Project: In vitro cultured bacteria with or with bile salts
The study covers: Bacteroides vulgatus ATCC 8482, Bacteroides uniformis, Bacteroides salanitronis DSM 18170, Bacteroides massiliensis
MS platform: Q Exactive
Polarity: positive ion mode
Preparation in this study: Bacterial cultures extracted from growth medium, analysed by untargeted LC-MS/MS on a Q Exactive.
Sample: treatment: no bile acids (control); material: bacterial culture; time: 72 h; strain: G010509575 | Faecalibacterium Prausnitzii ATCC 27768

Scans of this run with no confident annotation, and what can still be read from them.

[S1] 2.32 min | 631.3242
70.065 96 C4H8N+
84.081 11 C5H10N+
86.096 6 C5H12N+
112.087 10 C5H10N3+
120.081 11 C8H10N+
129.102 20 C6H13N2O+
130.050 13 C5H8NO3+
147.077 53 C5H11N2O3+
183.124 14 C8H15N4O+
213.087 6
222.124 6 C11H16N3O2+
227.103 13
227.114 7 C9H15N4O3+
229.155 13 C11H21N2O3+
244.129 100 C10H18N3O4+
245.133 18
255.109 12 C10H15N4O4+
272.135 12 C10H18N5O4+
Annotation: Likely formula C26H46N8O8S ([M+H]+, ion C26H47N8O8S+). A better scan would help confirm this.

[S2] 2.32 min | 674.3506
70.065 72 C4H8N+
71.069 3
72.081 4 C4H10N+
115.087 2
130.050 8 C5H8NO3+
136.076 3
143.118 6 C7H15N2O+
147.077 40 C5H11N2O3+
171.113 3
227.102 8 C10H15N2O4+
233.128 18 C13H17N2O2+
244.129 100 C10H18N3O4+
245.133 11
261.123 6 C14H17N2O3+
268.166 2
504.244 2
Annotation: [M+H]+ of C32H47N7O9; a weak lead is CC(N)C(=O)NC(C(=O)N1CCCC1C(=O)NC(Cc1ccc(O)cc1)C(=O)N1CCCC1C(=O)NC(CCC(N)=O)C(=O)O)C(C)C or something close to it. Likely class: Carboxylic acids and derivatives.
Candidates for C32H47N7O9 [M+H]+, with the chance of each: CC(N)C(=O)NC(C(=O)N1CCCC1C(=O)NC(Cc1ccc(O)cc1)C(=O)N1CCCC1C(=O)NC(CCC(N)=O)C(=O)O)C(C)C 56%; other 44%

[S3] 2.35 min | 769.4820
70.065 41 C4H8N+
84.081 2
86.060 2
86.096 8 C5H12N+
127.087 7 C6H11N2O+
129.103 3
155.082 9 C7H11N2O2+
169.133 5 C9H17N2O+
215.139 100 C10H19N2O3+
216.143 9
268.166 3
272.161 11 C12H22N3O4+
339.239 2
385.244 30
386.248 5
Annotation: Tentative composition C36H65N8O10+.
Candidates for C18H32N4O5 [2M+H]+, with the chance of each: CC(C)CC(N)C(=O)NCC(=O)N1CCCC1C(=O)NC(C(=O)O)C(C)C (in silico) 15%; other 85%

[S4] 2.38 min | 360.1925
70.065 100 C4H8N+
71.069 4
72.081 4 C4H10N+
84.081 2
86.096 12 C5H12N+
98.060 4 C5H8NO+
116.071 15 C5H10NO2+
120.081 9 C8H10N+
126.055 4 C6H8NO2+
128.107 3
150.058 3
217.134 35 C13H17N2O+
218.137 5
245.128 15 C14H17N2O2+
247.111 7
263.139 28 C14H19N2O3+ (loss of C5H7NO)
264.142 5
360.192 13 C19H26N3O4+ (precursor)
Annotation: [M+H]+ of C19H25N3O4; probably Pro-Phe-Pro, O=C(NC(Cc1ccccc1)C(=O)N1CCCC1C(=O)O)C1CCCN1 or a near isomer.
Candidates for C19H25N3O4 [M+H]+, with the chance of each: Pro-Phe-Pro, O=C(NC(Cc1ccccc1)C(=O)N1CCCC1C(=O)O)C1CCCN1 73%; Phe-Pro-Pro, NC(Cc1ccccc1)C(=O)N1CCCC1C(=O)N1CCCC1C(=O)O 5%; other 22%

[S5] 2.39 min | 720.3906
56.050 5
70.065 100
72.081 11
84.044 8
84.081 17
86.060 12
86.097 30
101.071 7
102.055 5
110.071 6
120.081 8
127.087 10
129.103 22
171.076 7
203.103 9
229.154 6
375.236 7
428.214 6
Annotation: Low-mass fragments fit 171.076 C7H11N2O3+, 129.103 C6H13N2O+, 127.087 C6H11N2O+, 120.081 C8H10N+, 110.071 C5H8N3+, 102.055 C4H8NO2+, 101.071 C4H9N2O+, 86.097 C5H12N+, 86.060 C4H8NO+, 84.081 C5H10N+, 84.044 C4H6NO+, 72.081 C4H10N+, 70.065 C4H8N+, 56.050 C3H6N+. Commonly read as 86.097 (leucine or isoleucine immonium), 84.081 (lysine or pipecolate immonium), 70.065 (proline immonium), though other structures fit.

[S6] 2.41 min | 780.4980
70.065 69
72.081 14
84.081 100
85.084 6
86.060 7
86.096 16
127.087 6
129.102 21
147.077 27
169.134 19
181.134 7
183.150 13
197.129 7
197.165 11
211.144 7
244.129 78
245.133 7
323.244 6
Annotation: Low-mass fragments fit 169.134 C9H17N2O+, 147.077 C5H11N2O3+, 129.102 C6H13N2O+, 127.087 C6H11N2O+, 86.096 C5H12N+, 86.060 C4H8NO+, 84.081 C5H10N+, 72.081 C4H10N+, 70.065 C4H8N+. Commonly read as 86.096 (leucine or isoleucine immonium), 84.081 (lysine or pipecolate immonium), 70.065 (proline immonium), though other structures fit.

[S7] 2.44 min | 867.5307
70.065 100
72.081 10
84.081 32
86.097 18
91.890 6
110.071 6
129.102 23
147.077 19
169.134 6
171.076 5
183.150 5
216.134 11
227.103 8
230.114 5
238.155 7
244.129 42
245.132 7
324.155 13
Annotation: Low-mass fragments fit 171.076 C7H11N2O3+, 169.134 C9H17N2O+, 147.077 C5H11N2O3+, 129.102 C6H13N2O+, 110.071 C5H8N3+, 86.097 C5H12N+, 84.081 C5H10N+, 72.081 C4H10N+, 70.065 C4H8N+. Commonly read as 86.097 (leucine or isoleucine immonium), 84.081 (lysine or pipecolate immonium), 70.065 (proline immonium), though other structures fit.

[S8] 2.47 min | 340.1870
70.065 100 C4H8N+
71.069 4
72.081 9 C4H10N+
84.044 13 C4H6NO+
84.081 7 C5H10N+
86.097 98 C5H12N+
87.100 4
110.071 7 C5H8N3+
116.071 17 C5H10NO2+
120.081 7 C8H10N+
129.102 7 C6H13N2O+
132.102 45 C6H14NO2+
133.106 4
181.097 53 C9H13N2O2+
182.101 4
199.181 7 C11H23N2O+
209.092 35 C10H13N2O3+
229.155 5 C11H21N2O3+
Annotation: [M+H]+ of C16H25N3O5; a weak lead is CCC(C)C(NC(=O)C1CCC(=O)N1)C(=O)N1CCCC1C(=O)O or something close to it.
Candidates for C16H25N3O5 [M+H]+, with the chance of each: CCC(C)C(NC(=O)C1CCC(=O)N1)C(=O)N1CCCC1C(=O)O 6%; CC(C)CC(NC(=O)C1CCCN1C(=O)C1CCC(=O)N1)C(=O)O (in silico) 3%; CCC(C)C(NC(=O)C1CCCN1C(=O)C1CCC(=O)N1)C(=O)O (in silico) 3%; other 88%
